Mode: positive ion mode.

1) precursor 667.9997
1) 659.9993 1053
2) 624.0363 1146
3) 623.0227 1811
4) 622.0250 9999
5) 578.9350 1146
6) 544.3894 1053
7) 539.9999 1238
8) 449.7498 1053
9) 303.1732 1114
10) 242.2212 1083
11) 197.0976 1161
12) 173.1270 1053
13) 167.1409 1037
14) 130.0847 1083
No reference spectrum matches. No confident formula. tR 326 s.

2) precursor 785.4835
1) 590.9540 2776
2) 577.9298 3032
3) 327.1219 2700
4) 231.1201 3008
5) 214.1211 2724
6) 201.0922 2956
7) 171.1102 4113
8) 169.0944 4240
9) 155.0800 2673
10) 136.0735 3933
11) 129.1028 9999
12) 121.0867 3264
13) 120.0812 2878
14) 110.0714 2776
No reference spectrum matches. No confident formula. Low-mass fragments fit 129.1028 C6H13N2O+, 120.0812 C8H10N+. tR 410 s.

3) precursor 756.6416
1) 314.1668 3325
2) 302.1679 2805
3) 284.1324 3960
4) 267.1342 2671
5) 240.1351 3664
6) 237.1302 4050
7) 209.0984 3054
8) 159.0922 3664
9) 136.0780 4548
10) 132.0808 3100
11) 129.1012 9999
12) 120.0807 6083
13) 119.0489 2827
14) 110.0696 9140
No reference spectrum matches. No confident formula. Low-mass fragments fit 132.0808 C9H10N+, 120.0807 C8H10N+. tR 423 s.

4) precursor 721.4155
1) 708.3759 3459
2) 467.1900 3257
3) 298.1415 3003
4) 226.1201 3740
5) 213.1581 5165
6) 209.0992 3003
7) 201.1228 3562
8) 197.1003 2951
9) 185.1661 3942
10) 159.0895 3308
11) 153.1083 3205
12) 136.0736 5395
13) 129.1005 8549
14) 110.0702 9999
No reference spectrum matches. No confident formula. tR 431 s.

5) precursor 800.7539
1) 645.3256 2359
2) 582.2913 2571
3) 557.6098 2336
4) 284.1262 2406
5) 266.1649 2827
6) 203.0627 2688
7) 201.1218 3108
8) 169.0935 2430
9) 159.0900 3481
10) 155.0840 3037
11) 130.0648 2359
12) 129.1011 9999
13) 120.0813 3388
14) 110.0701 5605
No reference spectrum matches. No confident formula. Low-mass fragments fit 130.0648 C9H8N+, 120.0813 C8H10N+. tR 432 s.

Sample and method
Organism: Homo sapiens
Mass spectrometer: maXis
Material: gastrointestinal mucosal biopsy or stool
Method: aqueous extract, maXis
Study: Human dataset
Keywords: Human, Gastrointestinal tract
